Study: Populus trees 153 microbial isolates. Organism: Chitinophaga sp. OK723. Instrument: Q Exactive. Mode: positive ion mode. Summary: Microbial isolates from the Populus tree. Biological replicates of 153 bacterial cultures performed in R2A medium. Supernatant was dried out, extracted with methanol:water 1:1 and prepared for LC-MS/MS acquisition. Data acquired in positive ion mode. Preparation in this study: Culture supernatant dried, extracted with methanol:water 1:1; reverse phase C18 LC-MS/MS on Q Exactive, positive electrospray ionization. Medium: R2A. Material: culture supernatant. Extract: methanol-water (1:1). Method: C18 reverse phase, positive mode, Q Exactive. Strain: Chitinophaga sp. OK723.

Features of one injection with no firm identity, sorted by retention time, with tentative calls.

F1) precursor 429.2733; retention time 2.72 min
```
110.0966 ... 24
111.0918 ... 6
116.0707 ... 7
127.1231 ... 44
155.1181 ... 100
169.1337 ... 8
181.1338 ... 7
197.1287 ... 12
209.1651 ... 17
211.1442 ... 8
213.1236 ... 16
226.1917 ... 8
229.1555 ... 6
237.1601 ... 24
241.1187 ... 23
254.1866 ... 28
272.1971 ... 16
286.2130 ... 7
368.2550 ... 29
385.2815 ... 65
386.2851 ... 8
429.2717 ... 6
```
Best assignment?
Best ion formula, uncertain: C20H37N4O6+. (p = 0.64).
Peaks:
- 429.2717 C20H37N4O6+ precursor
- 385.2815 C19H37N4O4+ (CO2 lost)
- 368.2550 C19H34N3O4+ (CH3NO2 lost)
- 286.2130 C14H28N3O3+
- 272.1971 C13H26N3O3+
- 254.1866 C13H24N3O2+
- 241.1187 C11H17N2O4+
- 237.1601 C13H21N2O2+
- 229.1555 C11H21N2O3+
- 226.1917 C12H24N3O+
- 213.1236 C10H17N2O3+
- 211.1442 C11H19N2O2+
- 209.1651 C12H21N2O+
- 197.1287 C10H17N2O2+
- 181.1338 C10H17N2O+
- 169.1337 C9H17N2O+
- 155.1181 C8H15N2O+
- 127.1231 C7H15N2+
- 116.0707 C5H10NO2+
- 111.0918 C6H11N2+
- 110.0966 C7H12N+

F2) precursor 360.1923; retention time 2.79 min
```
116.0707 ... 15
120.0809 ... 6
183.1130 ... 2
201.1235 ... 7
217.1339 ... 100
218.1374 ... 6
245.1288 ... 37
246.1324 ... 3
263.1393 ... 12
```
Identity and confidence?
Likely Pro-Phe-Pro, O=C(NC(Cc1ccccc1)C(=O)N1CCCC1C(=O)O)C1CCCN1 or a close isomer (C19H25N3O4, [M+H]+). (p = 0.73).
Structure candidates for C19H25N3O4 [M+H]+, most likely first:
- Pro-Phe-Pro, O=C(NC(Cc1ccccc1)C(=O)N1CCCC1C(=O)O)C1CCCN1 (0.73)
- Phe-Pro-Pro, NC(Cc1ccccc1)C(=O)N1CCCC1C(=O)N1CCCC1C(=O)O (0.08)
- not listed (0.19)
Peaks:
- 263.1393 C14H19N2O3+ (C5H7NO lost)
- 245.1288 C14H17N2O2+
- 217.1339 C13H17N2O+
- 201.1235 C9H17N2O3+
- 120.0809 C8H10N+
- 116.0707 C5H10NO2+

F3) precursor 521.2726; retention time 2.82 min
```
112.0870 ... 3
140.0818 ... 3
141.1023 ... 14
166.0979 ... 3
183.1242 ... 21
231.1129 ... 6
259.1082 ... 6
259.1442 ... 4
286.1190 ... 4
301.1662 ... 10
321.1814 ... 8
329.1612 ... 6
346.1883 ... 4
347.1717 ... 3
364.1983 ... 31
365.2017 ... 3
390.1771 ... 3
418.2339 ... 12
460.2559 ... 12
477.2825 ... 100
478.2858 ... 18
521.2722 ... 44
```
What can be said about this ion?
Best ion formula, uncertain: C24H37N6O7+. (p = 0.60).
Peaks:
- 521.2722 C24H37N6O7+ precursor
- 477.2825 C23H37N6O5+ (CO2 lost)
- 460.2559 C23H34N5O5+ (CH3NO2 lost)
- 418.2339 C22H32N3O5+
- 364.1983 C17H26N5O4+
- 329.1612 C17H21N4O3+
- 321.1814 C17H25N2O4+
- 301.1662 C16H21N4O2+
- 286.1190 C15H16N3O3+
- 259.1442 C15H19N2O2+
- 259.1082 C14H15N2O3+
- 231.1129 C13H15N2O2+
- 183.1242 C8H15N4O+
- 141.1023 C7H13N2O+

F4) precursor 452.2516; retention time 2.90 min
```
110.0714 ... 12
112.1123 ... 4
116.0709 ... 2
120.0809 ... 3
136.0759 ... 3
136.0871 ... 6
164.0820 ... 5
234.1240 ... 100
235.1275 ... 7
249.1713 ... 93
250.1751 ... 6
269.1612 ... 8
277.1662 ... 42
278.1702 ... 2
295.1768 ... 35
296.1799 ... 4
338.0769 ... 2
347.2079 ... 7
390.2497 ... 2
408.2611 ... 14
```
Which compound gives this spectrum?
Best ion formula, uncertain: C21H34N5O6+. (p = 0.60).
Peaks:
- 408.2611 C20H34N5O4+ (CO2 lost)
- 347.2079 C18H27N4O3+
- 295.1768 C14H23N4O3+
- 277.1662 C14H21N4O2+
- 269.1612 C12H21N4O3+
- 249.1713 C13H21N4O+
- 234.1240 C12H16N3O2+
- 164.0820 C8H10N3O+
- 136.0871 C7H10N3+
- 110.0714 C5H8N3+

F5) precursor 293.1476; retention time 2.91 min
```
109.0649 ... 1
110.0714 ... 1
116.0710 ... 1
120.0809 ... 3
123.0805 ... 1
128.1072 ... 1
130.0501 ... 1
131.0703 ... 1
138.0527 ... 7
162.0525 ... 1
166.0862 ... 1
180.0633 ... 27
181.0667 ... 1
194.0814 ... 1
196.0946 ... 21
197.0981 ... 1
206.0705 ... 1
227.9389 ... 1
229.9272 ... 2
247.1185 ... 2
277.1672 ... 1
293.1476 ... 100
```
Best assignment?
C13H22N2NaO4+; most likely C13H22N2O4 as [M+Na]+. No structure assigned. (p = 0.90).
Structure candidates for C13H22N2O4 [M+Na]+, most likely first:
- CCC(C)C(NC(C)=O)C(=O)N1CCCC1C(=O)O (in silico) (0.06)
- CC(=O)NC(CC(C)C)C(=O)N1CCCC1C(=O)O (0.04)
- not listed (0.90)
Peaks:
- 293.1476 C13H22N2NaO4+ precursor
- 196.0946 C8H15NNaO3+ (C5H7NO lost)
- 180.0633 C7H11NNaO3+
- 138.0527 C5H9NNaO2+
- 123.0805 C8H11O+
- 120.0809 C8H10N+

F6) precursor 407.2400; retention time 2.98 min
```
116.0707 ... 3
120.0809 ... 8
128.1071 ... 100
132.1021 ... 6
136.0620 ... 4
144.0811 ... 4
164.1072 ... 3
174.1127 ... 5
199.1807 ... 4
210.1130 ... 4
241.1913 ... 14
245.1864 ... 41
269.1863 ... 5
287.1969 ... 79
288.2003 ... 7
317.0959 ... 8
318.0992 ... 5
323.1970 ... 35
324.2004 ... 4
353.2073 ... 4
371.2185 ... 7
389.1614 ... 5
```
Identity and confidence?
C18H35N2O8+; most likely C18H34N2O8 as [M+H]+. No structure assigned. (p = 0.87).
Peaks:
- 371.2185 C18H31N2O6+ (2 H2O lost)
- 323.1970 C17H27N2O4+ (CH8O4 lost)
- 287.1969 C14H27N2O4+
- 269.1863 C14H25N2O3+
- 245.1864 C12H25N2O3+
- 241.1913 C13H25N2O2+
- 210.1130 C11H16NO3+
- 199.1807 C11H23N2O+
- 174.1127 C8H16NO3+
- 144.0811 C10H10N+
- 132.1021 C6H14NO2+
- 128.1071 C7H14NO+
- 120.0809 C8H10N+

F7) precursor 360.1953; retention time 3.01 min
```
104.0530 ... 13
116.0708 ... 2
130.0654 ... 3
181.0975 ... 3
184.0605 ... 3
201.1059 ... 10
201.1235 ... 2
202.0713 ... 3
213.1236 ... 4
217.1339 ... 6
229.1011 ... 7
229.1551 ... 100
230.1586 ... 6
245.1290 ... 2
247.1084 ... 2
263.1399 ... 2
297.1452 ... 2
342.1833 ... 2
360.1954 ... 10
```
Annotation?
C16H30N3O4S+; most likely C16H29N3O4S as [M+H]+. No structure assigned. (p = 0.92).
Structure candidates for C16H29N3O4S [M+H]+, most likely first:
- Met-Pro-Ile, CCC(C)C(NC(=O)C1CCCN1C(=O)C(N)CCSC)C(=O)O (0.26)
- Met-Pro-Leu, CSCCC(N)C(=O)N1CCCC1C(=O)NC(CC(C)C)C(=O)O (0.21)
- not listed (0.53)
Peaks:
- 360.1954 C16H30N3O4S+ precursor
- 229.1551 C11H21N2O3+
- 229.1011 C10H17N2O2S+
- 217.1339 C13H17N2O+
- 201.1059 C9H17N2OS+
- 104.0530 C4H10NS+

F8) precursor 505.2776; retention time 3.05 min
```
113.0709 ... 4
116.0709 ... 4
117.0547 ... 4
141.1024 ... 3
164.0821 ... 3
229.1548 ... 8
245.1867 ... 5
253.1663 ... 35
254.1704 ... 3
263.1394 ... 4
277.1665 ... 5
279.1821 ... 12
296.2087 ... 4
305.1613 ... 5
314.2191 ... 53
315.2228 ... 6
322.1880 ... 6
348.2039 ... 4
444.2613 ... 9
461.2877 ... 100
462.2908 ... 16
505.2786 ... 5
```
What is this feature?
Best ion formula, uncertain: C24H37N6O6+. (p = 0.71).
Peaks:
- 505.2786 C24H37N6O6+ precursor
- 461.2877 C23H37N6O4+ (CO2 lost)
- 444.2613 C23H34N5O4+ (CH3NO2 lost)
- 348.2039 C17H26N5O3+
- 322.1880 C15H24N5O3+
- 314.2191 C14H28N5O3+
- 305.1613 C15H21N4O3+
- 296.2087 C14H26N5O2+
- 279.1821 C14H23N4O2+
- 277.1665 C14H21N4O2+
- 253.1663 C12H21N4O2+
- 245.1867 C12H25N2O3+
- 229.1548 C11H21N2O3+
- 116.0709 C5H10NO2+

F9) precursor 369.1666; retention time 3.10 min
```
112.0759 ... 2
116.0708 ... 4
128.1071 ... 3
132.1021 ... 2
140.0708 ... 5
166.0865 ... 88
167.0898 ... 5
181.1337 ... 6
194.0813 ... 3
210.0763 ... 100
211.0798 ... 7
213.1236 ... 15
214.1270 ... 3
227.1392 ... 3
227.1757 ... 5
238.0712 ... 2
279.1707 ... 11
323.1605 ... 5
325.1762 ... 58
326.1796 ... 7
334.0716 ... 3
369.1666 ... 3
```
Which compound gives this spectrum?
C17H25N2O7+; most likely C17H24N2O7 as [M+H]+. No structure assigned. (p = 0.86).
Peaks:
- 369.1666 C17H25N2O7+ precursor
- 325.1762 C16H25N2O5+ (CO2 lost)
- 323.1605 C16H23N2O5+ (CH2O2 lost)
- 279.1707 C15H23N2O3+ (C2H2O4 lost)
- 213.1236 C10H17N2O3+
- 210.0763 C10H12NO4+
- 181.1337 C10H17N2O+
- 166.0865 C9H12NO2+
- 140.0708 C7H10NO2+
- 116.0708 C5H10NO2+

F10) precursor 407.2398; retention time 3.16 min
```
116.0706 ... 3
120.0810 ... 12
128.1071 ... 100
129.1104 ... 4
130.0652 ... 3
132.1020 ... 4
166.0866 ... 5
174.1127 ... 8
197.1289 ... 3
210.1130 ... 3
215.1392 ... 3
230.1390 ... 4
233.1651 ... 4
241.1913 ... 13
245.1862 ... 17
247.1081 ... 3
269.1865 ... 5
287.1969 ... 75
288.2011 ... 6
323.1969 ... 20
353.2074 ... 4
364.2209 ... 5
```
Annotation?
C18H35N2O8+; most likely C18H34N2O8 as [M+H]+. No structure assigned. (p = 0.86).
Peaks:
- 353.2074 C18H29N2O5+ (3 H2O lost)
- 323.1969 C17H27N2O4+ (CH8O4 lost)
- 287.1969 C14H27N2O4+
- 269.1865 C14H25N2O3+
- 245.1862 C12H25N2O3+
- 241.1913 C13H25N2O2+
- 174.1127 C8H16NO3+
- 166.0866 C9H12NO2+
- 128.1071 C7H14NO+
- 120.0810 C8H10N+

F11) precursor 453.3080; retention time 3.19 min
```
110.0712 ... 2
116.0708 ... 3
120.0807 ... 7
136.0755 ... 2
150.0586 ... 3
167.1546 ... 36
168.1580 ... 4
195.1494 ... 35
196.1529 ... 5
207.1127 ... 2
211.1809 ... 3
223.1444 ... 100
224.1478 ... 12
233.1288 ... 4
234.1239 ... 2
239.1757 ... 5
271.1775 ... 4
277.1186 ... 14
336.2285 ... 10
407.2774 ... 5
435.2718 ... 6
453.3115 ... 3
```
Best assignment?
C23H41N4O5+; most likely C23H40N4O5 as [M+H]+. No structure assigned. (p = 0.70).
Peaks:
- 453.3115 C23H41N4O5+ precursor
- 336.2285 C18H30N3O3+
- 239.1757 C13H23N2O2+
- 223.1444 C12H19N2O2+
- 195.1494 C11H19N2O+
- 167.1546 C10H19N2+
- 120.0807 C8H10N+

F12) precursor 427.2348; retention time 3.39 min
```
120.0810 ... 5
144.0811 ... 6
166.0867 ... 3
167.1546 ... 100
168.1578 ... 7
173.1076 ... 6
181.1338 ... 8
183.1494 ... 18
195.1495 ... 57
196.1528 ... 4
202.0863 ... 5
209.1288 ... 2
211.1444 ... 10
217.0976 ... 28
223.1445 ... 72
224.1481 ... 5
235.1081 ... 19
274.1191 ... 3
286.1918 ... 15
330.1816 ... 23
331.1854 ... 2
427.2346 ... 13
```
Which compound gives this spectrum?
Best ion formula, uncertain: C23H31N4O4+. (p = 0.65).
Peaks:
- 427.2346 C23H31N4O4+ precursor
- 330.1816 C18H24N3O3+ (C5H7NO lost)
- 286.1918 C17H24N3O+
- 235.1081 C12H15N2O3+
- 223.1445 C12H19N2O2+
- 217.0976 C12H13N2O2+
- 211.1444 C11H19N2O2+
- 202.0863 C12H12NO2+
- 195.1495 C11H19N2O+
- 183.1494 C10H19N2O+
- 181.1338 C10H17N2O+
- 173.1076 C11H13N2+
- 167.1546 C10H19N2+
- 144.0811 C10H10N+
- 120.0810 C8H10N+

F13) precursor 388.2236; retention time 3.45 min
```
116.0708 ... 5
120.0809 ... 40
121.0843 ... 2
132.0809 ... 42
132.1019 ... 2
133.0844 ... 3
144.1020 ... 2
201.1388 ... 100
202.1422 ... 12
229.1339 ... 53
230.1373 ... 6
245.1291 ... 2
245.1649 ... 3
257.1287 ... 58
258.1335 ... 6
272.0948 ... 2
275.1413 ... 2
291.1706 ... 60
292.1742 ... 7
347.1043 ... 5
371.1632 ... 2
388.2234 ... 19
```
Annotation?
C21H30N3O4+; most likely C21H29N3O4 as [M+H]+. No structure assigned. Class: Carboxylic acids and derivatives. (p = 0.87).
Peaks:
- 388.2234 C21H30N3O4+ precursor
- 291.1706 C16H23N2O3+ (C5H7NO lost)
- 257.1287 C15H17N2O2+
- 229.1339 C14H17N2O+
- 201.1388 C13H17N2+
- 132.0809 C9H10N+
- 120.0809 C8H10N+
- 116.0708 C5H10NO2+

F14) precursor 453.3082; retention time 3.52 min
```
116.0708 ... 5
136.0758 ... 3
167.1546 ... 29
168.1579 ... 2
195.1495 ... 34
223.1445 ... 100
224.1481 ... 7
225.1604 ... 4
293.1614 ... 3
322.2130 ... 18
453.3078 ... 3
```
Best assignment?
C23H41N4O5+; most likely C23H40N4O5 as [M+H]+. No structure assigned. (p = 0.71).
Peaks:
- 453.3078 C23H41N4O5+ precursor
- 322.2130 C17H28N3O3+
- 223.1445 C12H19N2O2+
- 195.1495 C11H19N2O+
- 167.1546 C10H19N2+
- 116.0708 C5H10NO2+

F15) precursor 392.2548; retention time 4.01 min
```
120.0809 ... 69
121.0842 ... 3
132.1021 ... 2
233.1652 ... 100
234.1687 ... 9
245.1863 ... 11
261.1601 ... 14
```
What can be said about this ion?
Tentatively Phe-Leu-Leu, CC(C)CC(NC(=O)C(CC(C)C)NC(=O)C(N)Cc1ccccc1)C(=O)O or a related isomer (C21H33N3O4, [M+H]+). (p = 0.53).
Structure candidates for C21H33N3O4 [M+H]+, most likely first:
- Phe-Leu-Leu, CC(C)CC(NC(=O)C(CC(C)C)NC(=O)C(N)Cc1ccccc1)C(=O)O (0.34)
- Phe-Leu-Ile, CCC(C)C(NC(=O)C(CC(C)C)NC(=O)C(N)Cc1ccccc1)C(=O)O (0.14)
- Phe-Ile-Leu, CCC(C)C(NC(=O)C(N)Cc1ccccc1)C(=O)NC(CC(C)C)C(=O)O (0.08)
- Phe-Ile-Ile, CCC(C)C(NC(=O)C(NC(=O)C(N)Cc1ccccc1)C(C)CC)C(=O)O (0.05)
- not listed (0.39)
Peaks:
- 261.1601 C15H21N2O2+
- 245.1863 C12H25N2O3+
- 233.1652 C14H21N2O+
- 120.0809 C8H10N+

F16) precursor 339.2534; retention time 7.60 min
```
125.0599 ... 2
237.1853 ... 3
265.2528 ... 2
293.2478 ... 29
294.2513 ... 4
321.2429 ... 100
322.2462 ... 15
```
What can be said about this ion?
Tentatively 3-(1-hydroxydodecylidene)-6-propyloxane-2,4-dione, CCCCCCCCCCCC(O)=C1C(=O)CC(CCC)OC1=O or a related isomer (C20H34O4, [M+H]+). (p = 0.63).
Structure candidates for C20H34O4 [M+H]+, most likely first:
- 3-(1-hydroxydodecylidene)-6-propyloxane-2,4-dione, CCCCCCCCCCCC(O)=C1C(=O)CC(CCC)OC1=O (0.63)
- 3-(1-hydroxybutylidene)-6-undecyloxane-2,4-dione, CCCCCCCCCCCC1CC(=O)C(=C(O)CCC)C(=O)O1 (0.05)
- not listed (0.32)
Peaks:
- 321.2429 C20H33O3+ (H2O lost)
- 293.2478 C19H33O2+ (CH2O2 lost)

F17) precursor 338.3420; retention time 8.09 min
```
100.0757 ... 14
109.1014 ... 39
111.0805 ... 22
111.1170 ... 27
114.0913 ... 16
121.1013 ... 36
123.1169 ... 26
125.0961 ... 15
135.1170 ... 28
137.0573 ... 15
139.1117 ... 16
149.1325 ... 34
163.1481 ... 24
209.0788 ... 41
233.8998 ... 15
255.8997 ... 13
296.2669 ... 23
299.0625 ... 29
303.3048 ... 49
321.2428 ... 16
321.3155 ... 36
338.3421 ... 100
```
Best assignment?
Tentatively the lipid FA 22:1 amide (C22H43NO, [M+H]+). (p = 0.57).
Peaks:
- 338.3421 C22H44NO+ precursor
- 321.3155 C22H41O+ (NH3 lost)
- 303.3048 C22H39+ (H2O + NH3 lost)
- 163.1481 C12H19+
- 149.1325 C11H17+
- 139.1117 C9H15O+
- 135.1170 C10H15+
- 125.0961 C8H13O+
- 123.1169 C9H15+
- 121.1013 C9H13+
- 114.0913 C6H12NO+
- 111.1170 C8H15+
- 111.0805 C7H11O+
- 109.1014 C8H13+
- 100.0757 C5H10NO+

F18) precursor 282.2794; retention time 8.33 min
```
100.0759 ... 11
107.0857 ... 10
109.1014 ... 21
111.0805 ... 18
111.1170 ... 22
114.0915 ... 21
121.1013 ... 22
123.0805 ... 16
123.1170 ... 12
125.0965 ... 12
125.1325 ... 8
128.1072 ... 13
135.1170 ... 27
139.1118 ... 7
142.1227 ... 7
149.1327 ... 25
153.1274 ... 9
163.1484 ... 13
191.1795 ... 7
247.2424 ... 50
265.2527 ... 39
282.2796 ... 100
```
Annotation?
Tentatively the lipid FA 18:1 amide (C18H35NO, [M+H]+). (p = 0.51).
Peaks:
- 282.2796 C18H36NO+ precursor
- 265.2527 C18H33O+ (NH3 lost)
- 247.2424 C18H31+ (H2O + NH3 lost)
- 153.1274 C10H17O+
- 149.1327 C11H17+
- 142.1227 C8H16NO+
- 139.1118 C9H15O+
- 135.1170 C10H15+
- 128.1072 C7H14NO+
- 125.1325 C9H17+
- 125.0965 C8H13O+
- 123.1170 C9H15+
- 123.0805 C8H11O+
- 121.1013 C9H13+
- 114.0915 C6H12NO+
- 111.1170 C8H15+
- 111.0805 C7H11O+
- 109.1014 C8H13+
- 107.0857 C8H11+
- 100.0759 C5H10NO+

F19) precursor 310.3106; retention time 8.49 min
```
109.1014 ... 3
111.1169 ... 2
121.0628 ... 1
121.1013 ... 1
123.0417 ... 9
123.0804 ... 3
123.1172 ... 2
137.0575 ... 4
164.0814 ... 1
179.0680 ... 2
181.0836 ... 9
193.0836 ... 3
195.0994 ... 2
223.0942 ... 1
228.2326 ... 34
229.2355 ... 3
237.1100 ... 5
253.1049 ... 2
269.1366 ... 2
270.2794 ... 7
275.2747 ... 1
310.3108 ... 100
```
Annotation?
Best ion formula, uncertain: C20H40NO+. (p = 0.63).
Peaks:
- 310.3108 C20H40NO+ precursor
- 270.2794 C17H36NO+ (C3H4 lost)
- 228.2326 C14H30NO+ (C6H10 lost)
- 123.1172 C9H15+
- 123.0804 C8H11O+
- 121.1013 C9H13+
- 111.1169 C8H15+
- 109.1014 C8H13+

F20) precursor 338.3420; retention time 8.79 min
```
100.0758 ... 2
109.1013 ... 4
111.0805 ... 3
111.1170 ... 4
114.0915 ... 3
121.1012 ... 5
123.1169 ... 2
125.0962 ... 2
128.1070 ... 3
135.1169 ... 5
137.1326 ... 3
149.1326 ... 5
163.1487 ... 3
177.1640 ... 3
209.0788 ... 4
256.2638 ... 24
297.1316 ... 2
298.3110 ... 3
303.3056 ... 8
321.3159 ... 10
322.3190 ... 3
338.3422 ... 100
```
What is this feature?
Probably FA 22:1 amide, C22H43NO, as [M+H]+. (p = 0.88).
Peaks:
- 338.3422 C22H44NO+ precursor
- 321.3159 C22H41O+ (NH3 lost)
- 303.3056 C22H39+ (H2O + NH3 lost)
- 298.3110 C19H40NO+ (C3H4 lost)
- 256.2638 C16H34NO+ (C6H10 lost)
- 177.1640 C13H21+
- 163.1487 C12H19+
- 149.1326 C11H17+
- 137.1326 C10H17+
- 135.1169 C10H15+
- 128.1070 C7H14NO+
- 125.0962 C8H13O+
- 123.1169 C9H15+
- 121.1012 C9H13+
- 114.0915 C6H12NO+
- 111.1170 C8H15+
- 111.0805 C7H11O+
- 109.1013 C8H13+
- 100.0758 C5H10NO+

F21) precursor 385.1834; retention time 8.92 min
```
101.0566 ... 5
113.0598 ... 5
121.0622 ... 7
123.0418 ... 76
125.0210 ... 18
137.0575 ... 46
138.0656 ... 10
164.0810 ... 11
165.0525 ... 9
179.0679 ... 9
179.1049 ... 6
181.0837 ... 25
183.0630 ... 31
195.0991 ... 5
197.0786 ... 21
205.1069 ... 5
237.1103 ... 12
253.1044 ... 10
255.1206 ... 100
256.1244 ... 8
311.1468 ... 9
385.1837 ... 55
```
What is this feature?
Best ion formula, uncertain: C17H30NaO8+. (p = 0.60).
Peaks:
- 385.1837 C17H30NaO8+ precursor
- 311.1468 C14H24NaO6+ (C3H6O2 lost)
- 255.1206 C11H20NaO5+
- 253.1044 C11H18NaO5+
- 237.1103 C11H18NaO4+
- 205.1069 C9H17O5+
- 197.0786 C8H14NaO4+
- 195.0991 C9H16NaO3+
- 183.0630 C7H12NaO4+
- 181.0837 C8H14NaO3+
- 179.1049 C9H16NaO2+
- 179.0679 C8H12NaO3+
- 165.0525 C7H10NaO3+
- 137.0575 C6H10NaO2+
- 125.0210 C4H6NaO3+
- 123.0418 C5H8NaO2+
- 121.0622 C6H10NaO+
- 113.0598 C6H9O2+

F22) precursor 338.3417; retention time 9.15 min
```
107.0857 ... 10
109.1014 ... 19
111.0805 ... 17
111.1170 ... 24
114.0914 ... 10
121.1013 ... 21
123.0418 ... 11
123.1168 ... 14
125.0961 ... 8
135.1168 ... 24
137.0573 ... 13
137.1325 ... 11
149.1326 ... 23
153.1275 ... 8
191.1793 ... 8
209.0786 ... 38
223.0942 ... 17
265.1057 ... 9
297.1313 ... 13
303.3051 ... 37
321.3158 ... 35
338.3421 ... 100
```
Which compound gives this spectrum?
Tentatively the lipid FA 22:1 amide (C22H43NO, [M+H]+). (p = 0.58).
Peaks:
- 338.3421 C22H44NO+ precursor
- 321.3158 C22H41O+ (NH3 lost)
- 303.3051 C22H39+ (H2O + NH3 lost)
- 153.1275 C10H17O+
- 149.1326 C11H17+
- 137.1325 C10H17+
- 135.1168 C10H15+
- 125.0961 C8H13O+
- 123.1168 C9H15+
- 121.1013 C9H13+
- 114.0914 C6H12NO+
- 111.1170 C8H15+
- 111.0805 C7H11O+
- 109.1014 C8H13+
- 107.0857 C8H11+
